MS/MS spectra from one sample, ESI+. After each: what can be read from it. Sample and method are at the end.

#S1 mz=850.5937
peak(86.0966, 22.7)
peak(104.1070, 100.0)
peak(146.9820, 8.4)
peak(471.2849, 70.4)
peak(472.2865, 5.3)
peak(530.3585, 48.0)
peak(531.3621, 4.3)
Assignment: By mass alone: 104.1070 C5H14NO+, 86.0966 C5H12N+. Possible markers: 104.1070 (choline), 86.0966 (leucine or isoleucine immonium). RT = 396 s

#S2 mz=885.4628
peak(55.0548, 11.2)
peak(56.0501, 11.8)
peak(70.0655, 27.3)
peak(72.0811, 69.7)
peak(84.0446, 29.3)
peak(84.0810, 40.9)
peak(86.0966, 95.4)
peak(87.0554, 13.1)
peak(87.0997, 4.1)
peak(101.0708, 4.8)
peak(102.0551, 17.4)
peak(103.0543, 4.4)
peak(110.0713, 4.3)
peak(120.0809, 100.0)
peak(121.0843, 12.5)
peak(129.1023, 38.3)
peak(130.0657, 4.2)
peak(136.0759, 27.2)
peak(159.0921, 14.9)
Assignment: By mass alone: 159.0921 C10H11N2+, 136.0759 C8H10NO+, 129.1023 C6H13N2O+, 120.0809 C8H10N+, 102.0551 C4H8NO2+, 87.0554 C3H7N2O+, 86.0966 C5H12N+, 84.0810 C5H10N+, 84.0446 C4H6NO+, 72.0811 C4H10N+, 70.0655 C4H8N+, 56.0501 C3H6N+, 55.0548 C4H7+. Possible markers: 136.0759 (tyrosine immonium), 120.0809 (phenylalanine immonium), 86.0966 (leucine or isoleucine immonium). RT = 360 s

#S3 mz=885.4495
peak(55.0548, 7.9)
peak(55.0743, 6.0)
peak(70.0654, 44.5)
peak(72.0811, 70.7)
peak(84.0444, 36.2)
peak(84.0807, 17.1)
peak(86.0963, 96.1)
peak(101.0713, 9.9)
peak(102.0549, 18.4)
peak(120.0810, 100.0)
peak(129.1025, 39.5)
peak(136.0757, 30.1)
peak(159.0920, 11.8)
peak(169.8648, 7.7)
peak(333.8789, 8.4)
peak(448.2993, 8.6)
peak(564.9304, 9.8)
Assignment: By mass alone: 159.0920 C10H11N2+, 136.0757 C8H10NO+, 129.1025 C6H13N2O+, 120.0810 C8H10N+, 102.0549 C4H8NO2+, 101.0713 C4H9N2O+, 86.0963 C5H12N+, 84.0807 C5H10N+, 84.0444 C4H6NO+, 72.0811 C4H10N+, 70.0654 C4H8N+, 55.0548 C4H7+. Possible markers: 136.0757 (tyrosine immonium), 120.0810 (phenylalanine immonium), 86.0963 (leucine or isoleucine immonium). RT = 407 s

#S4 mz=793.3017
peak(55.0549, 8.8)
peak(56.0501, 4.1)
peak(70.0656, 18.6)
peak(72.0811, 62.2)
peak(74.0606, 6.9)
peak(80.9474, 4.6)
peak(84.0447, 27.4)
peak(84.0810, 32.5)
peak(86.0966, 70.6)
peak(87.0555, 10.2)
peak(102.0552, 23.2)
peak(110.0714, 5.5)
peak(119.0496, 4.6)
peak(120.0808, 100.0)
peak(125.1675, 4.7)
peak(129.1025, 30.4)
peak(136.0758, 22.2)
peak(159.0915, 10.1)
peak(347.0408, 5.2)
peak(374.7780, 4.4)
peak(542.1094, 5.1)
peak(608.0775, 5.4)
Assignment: By mass alone: 159.0915 C10H11N2+, 136.0758 C8H10NO+, 129.1025 C6H13N2O+, 120.0808 C8H10N+, 110.0714 C5H8N3+, 102.0552 C4H8NO2+, 87.0555 C3H7N2O+, 86.0966 C5H12N+, 84.0810 C5H10N+, 84.0447 C4H6NO+, 74.0606 C3H8NO+, 72.0811 C4H10N+, 70.0656 C4H8N+, 55.0549 C4H7+. Possible markers: 136.0758 (tyrosine immonium), 120.0808 (phenylalanine immonium), 86.0966 (leucine or isoleucine immonium). RT = 356 s

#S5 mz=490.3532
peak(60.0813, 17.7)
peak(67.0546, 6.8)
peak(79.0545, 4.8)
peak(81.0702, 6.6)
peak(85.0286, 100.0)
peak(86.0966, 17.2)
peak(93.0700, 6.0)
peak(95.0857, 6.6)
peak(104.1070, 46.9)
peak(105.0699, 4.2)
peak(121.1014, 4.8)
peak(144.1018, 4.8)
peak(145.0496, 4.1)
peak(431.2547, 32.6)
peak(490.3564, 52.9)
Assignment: By mass alone: 104.1070 C5H14NO+, 95.0857 C7H11+, 93.0700 C7H9+, 86.0966 C5H12N+, 85.0286 C4H5O2+, 81.0702 C6H9+, 67.0546 C5H7+, 60.0813 C3H10N+. Possible markers: 104.1070 (choline), 86.0966 (leucine or isoleucine immonium), 85.0286 (the acylcarnitine marker). RT = 360 s

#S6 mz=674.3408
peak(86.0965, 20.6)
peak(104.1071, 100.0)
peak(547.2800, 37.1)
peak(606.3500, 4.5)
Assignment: By mass alone: 104.1071 C5H14NO+, 86.0965 C5H12N+. Possible markers: 104.1071 (choline), 86.0965 (leucine or isoleucine immonium). Candidate ion formulas, none certain: C36H49N3NaO8+ 0.19. RT = 361 s

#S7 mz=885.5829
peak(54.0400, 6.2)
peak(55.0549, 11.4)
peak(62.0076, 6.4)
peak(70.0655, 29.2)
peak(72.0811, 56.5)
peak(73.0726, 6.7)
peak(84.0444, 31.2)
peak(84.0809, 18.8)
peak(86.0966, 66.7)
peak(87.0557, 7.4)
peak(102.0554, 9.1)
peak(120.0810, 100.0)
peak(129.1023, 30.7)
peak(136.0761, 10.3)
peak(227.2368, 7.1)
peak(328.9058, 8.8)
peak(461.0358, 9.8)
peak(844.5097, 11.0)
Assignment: By mass alone: 136.0761 C8H10NO+, 129.1023 C6H13N2O+, 120.0810 C8H10N+, 102.0554 C4H8NO2+, 87.0557 C3H7N2O+, 86.0966 C5H12N+, 84.0809 C5H10N+, 84.0444 C4H6NO+, 72.0811 C4H10N+, 70.0655 C4H8N+, 55.0549 C4H7+. Possible markers: 120.0810 (phenylalanine immonium), 86.0966 (leucine or isoleucine immonium), 84.0809 (lysine or pipecolate immonium). RT = 411 s

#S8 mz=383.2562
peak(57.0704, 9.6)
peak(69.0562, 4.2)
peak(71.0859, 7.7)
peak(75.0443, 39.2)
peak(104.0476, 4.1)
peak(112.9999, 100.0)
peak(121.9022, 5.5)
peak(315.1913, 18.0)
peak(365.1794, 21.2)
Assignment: By mass alone: 75.0443 C3H7O2+, 71.0859 C5H11+, 57.0704 C4H9+. Candidate ion formulas, none certain: C18H40O6P+ 0.32. RT = 398 s

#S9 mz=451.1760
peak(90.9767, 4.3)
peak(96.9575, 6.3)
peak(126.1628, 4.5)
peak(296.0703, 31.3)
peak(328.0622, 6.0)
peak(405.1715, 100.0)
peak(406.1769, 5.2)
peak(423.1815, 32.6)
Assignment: Mass differences fit CO to 423.1815, CH2O2 to 405.1715. Candidate ion formulas, none certain: C21H32NaO7S+ 0.50; C24H29ClN2NaO3+ 0.10. RT = 393 s

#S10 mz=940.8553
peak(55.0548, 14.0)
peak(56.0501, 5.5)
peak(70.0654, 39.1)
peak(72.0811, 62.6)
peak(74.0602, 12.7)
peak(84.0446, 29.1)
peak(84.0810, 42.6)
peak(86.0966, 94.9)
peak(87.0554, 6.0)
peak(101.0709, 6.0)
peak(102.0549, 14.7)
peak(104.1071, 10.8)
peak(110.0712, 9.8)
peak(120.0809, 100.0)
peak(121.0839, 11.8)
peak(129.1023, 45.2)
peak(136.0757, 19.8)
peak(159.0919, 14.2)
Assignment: By mass alone: 159.0919 C10H11N2+, 136.0757 C8H10NO+, 129.1023 C6H13N2O+, 120.0809 C8H10N+, 110.0712 C5H8N3+, 104.1071 C5H14NO+, 102.0549 C4H8NO2+, 101.0709 C4H9N2O+, 87.0554 C3H7N2O+, 86.0966 C5H12N+, 84.0810 C5H10N+, 84.0446 C4H6NO+, 74.0602 C3H8NO+, 72.0811 C4H10N+, 70.0654 C4H8N+, 56.0501 C3H6N+, 55.0548 C4H7+. Possible markers: 136.0757 (tyrosine immonium), 120.0809 (phenylalanine immonium), 86.0966 (leucine or isoleucine immonium). RT = 364 s

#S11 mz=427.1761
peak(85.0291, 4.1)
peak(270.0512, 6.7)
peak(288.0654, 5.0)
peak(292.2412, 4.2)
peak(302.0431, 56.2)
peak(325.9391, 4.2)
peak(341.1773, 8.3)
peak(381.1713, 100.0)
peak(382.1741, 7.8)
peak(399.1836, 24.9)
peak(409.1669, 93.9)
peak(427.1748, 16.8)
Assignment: Mass differences fit H2O to 409.1669, CH2O2 to 381.1713. Candidate ion formulas, none certain: C25H23N4O3+ 0.82. The first would be C25H22N4O3 as [M+H]+. Assuming C25H23N4O3+: fragment formulas: 409.1669 C25H21N4O2+, 399.1836 C24H23N4O2+, 381.1713 C24H21N4O+, 341.1773 C22H21N4+, 288.0654 C18H10NO3+, 85.0291 C4H5O2+. RT = 396 s

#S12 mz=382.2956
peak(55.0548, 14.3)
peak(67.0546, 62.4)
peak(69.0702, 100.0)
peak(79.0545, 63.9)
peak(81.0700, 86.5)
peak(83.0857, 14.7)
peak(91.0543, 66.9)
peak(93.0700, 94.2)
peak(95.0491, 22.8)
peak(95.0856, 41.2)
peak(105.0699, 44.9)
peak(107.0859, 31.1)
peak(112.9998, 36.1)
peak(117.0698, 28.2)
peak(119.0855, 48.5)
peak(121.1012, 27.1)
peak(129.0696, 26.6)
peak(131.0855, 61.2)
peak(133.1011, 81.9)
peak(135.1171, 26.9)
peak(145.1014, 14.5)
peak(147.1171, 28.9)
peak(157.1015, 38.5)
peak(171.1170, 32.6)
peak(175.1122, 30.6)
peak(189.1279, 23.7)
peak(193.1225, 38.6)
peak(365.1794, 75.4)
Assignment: Ion C22H40NO4+, likely [M+NH4]+ of C22H36O4; structure open. Confidence 0.87. RT = 390 s.
Peak assignments: 193.1225: C12H17O2+ (C10H23NO2 lost) | 189.1279: C13H17O+ (C9H23NO3 lost) | 175.1122: C12H15O+ | 171.1170: C13H15+ | 157.1015: C12H13+ | 147.1171: C11H15+ | 145.1014: C11H13+ | 135.1171: C10H15+ | 133.1011: C10H13+ | 131.0855: C10H11+ | 129.0696: C10H9+ | 121.1012: C9H13+ | 119.0855: C9H11+ | 117.0698: C9H9+ | 107.0859: C8H11+ | 105.0699: C8H9+ | 95.0856: C7H11+ | 95.0491: C6H7O+ | 93.0700: C7H9+ | 91.0543: C7H7+ | 83.0857: C6H11+ | 81.0700: C6H9+ | 79.0545: C6H7+ | 69.0702: C5H9+ | 67.0546: C5H7+ | 55.0548: C4H7+
Ranked candidates for C22H36O4 [M+NH4]+: Ciprostene (calcium salt), CCCCCC(O)C=CC1C(O)CC2(C)CC(=CCCCC(=O)O)CC12 (0.17) | Clinprost, CCCCCC(O)C=CC1C(O)CC2C=C(CCCCC(=O)OC)CC21 (0.07) | none of these (0.76)

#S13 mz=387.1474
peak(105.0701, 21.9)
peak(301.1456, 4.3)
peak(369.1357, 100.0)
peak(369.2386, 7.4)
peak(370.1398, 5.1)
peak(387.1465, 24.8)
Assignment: Candidate ion formulas, none certain: C18H27O7S+ 0.68; C20H24N2O4P+ 0.27. The first would be C18H26O7S as [M+H]+. Assuming C18H27O7S+: main product ions: 369.1357 C18H25O6S+, 301.1456 C15H25O4S+, 105.0701 C8H9+. RT = 348 s

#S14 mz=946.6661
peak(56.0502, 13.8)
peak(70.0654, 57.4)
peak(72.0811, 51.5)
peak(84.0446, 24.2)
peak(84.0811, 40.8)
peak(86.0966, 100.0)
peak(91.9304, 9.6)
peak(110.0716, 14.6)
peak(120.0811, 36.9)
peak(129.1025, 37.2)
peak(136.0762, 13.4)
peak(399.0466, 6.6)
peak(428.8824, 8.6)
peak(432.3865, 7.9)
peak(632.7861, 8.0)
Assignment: By mass alone: 136.0762 C8H10NO+, 129.1025 C6H13N2O+, 120.0811 C8H10N+, 86.0966 C5H12N+, 84.0811 C5H10N+, 84.0446 C4H6NO+, 72.0811 C4H10N+, 70.0654 C4H8N+, 56.0502 C3H6N+. Possible markers: 120.0811 (phenylalanine immonium), 86.0966 (leucine or isoleucine immonium), 84.0811 (lysine or pipecolate immonium). RT = 352 s

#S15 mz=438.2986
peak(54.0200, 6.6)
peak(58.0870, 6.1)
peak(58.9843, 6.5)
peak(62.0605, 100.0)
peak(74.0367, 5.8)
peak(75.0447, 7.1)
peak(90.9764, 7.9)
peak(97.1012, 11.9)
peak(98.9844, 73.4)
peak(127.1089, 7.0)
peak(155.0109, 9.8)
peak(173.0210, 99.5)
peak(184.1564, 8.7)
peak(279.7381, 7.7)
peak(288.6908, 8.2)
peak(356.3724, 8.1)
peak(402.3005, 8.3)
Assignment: Ion C21H45NO6P+, likely [M+H]+ of C21H44NO6P; structure open. Class: Glycerophospholipids. Confidence 0.91. RT = 365 s.
Peak assignments: 173.0210: C3H10O6P+ | 155.0109: C3H8O5P+ | 98.9844: H4O4P+ | 97.1012: C7H13+ | 75.0447: C3H7O2+ | 62.0605: C2H8NO+

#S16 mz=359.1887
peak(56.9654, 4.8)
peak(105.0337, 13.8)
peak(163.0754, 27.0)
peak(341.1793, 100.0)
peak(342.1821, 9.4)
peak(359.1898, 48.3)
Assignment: Mass differences fit H2O to 341.1793. Candidate ion formulas, none certain: C21H28ClN2O+ 0.61; C18H31O5S+ 0.34. The first would be C21H27ClN2O as [M+H]+. Assuming C21H28ClN2O+: main product ions: 341.1793 C21H26ClN2+, 105.0337 C7H5O+. RT = 394 s

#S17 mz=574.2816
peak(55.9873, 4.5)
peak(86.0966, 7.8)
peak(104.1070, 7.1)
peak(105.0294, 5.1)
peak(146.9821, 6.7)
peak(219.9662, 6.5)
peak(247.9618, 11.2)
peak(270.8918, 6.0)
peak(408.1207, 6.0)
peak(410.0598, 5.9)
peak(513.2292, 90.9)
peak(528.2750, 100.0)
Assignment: Mass differences fit CH2O2 to 528.2750. By mass alone: 104.1070 C5H14NO+, 86.0966 C5H12N+. RT = 420 s

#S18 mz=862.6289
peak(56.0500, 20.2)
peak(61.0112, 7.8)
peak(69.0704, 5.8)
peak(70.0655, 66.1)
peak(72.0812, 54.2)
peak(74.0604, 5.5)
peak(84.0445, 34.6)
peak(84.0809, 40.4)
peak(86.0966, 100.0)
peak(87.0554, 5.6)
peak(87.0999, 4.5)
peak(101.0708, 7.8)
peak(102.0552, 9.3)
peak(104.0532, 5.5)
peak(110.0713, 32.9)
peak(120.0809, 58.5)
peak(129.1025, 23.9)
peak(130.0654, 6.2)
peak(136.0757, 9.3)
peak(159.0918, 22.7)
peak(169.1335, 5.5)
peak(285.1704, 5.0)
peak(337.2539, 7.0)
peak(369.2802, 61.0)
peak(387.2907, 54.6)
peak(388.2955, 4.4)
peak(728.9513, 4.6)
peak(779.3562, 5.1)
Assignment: By mass alone: 159.0918 C10H11N2+, 130.0654 C9H8N+, 129.1025 C6H13N2O+, 120.0809 C8H10N+, 110.0713 C5H8N3+, 102.0552 C4H8NO2+, 101.0708 C4H9N2O+, 87.0554 C3H7N2O+, 86.0966 C5H12N+, 84.0809 C5H10N+, 84.0445 C4H6NO+, 74.0604 C3H8NO+, 72.0812 C4H10N+, 70.0655 C4H8N+, 69.0704 C5H9+, 56.0500 C3H6N+. Possible markers: 159.0918 (tryptophan immonium), 120.0809 (phenylalanine immonium), 110.0713 (histidine immonium). RT = 343 s

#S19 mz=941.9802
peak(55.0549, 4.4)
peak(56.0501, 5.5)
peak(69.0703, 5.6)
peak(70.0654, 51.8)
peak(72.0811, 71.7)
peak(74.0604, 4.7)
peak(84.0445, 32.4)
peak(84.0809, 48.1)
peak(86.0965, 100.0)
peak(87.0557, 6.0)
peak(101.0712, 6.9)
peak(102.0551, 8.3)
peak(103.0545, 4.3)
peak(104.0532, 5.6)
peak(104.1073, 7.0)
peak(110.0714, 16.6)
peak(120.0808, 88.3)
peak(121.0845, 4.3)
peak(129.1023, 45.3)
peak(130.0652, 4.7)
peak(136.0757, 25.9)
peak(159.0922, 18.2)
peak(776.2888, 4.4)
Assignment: By mass alone: 159.0922 C10H11N2+, 136.0757 C8H10NO+, 129.1023 C6H13N2O+, 120.0808 C8H10N+, 110.0714 C5H8N3+, 104.1073 C5H14NO+, 102.0551 C4H8NO2+, 101.0712 C4H9N2O+, 87.0557 C3H7N2O+, 86.0965 C5H12N+, 84.0809 C5H10N+, 84.0445 C4H6NO+, 72.0811 C4H10N+, 70.0654 C4H8N+, 69.0703 C5H9+, 56.0501 C3H6N+. Possible markers: 159.0922 (tryptophan immonium), 136.0757 (tyrosine immonium), 120.0808 (phenylalanine immonium). RT = 356 s
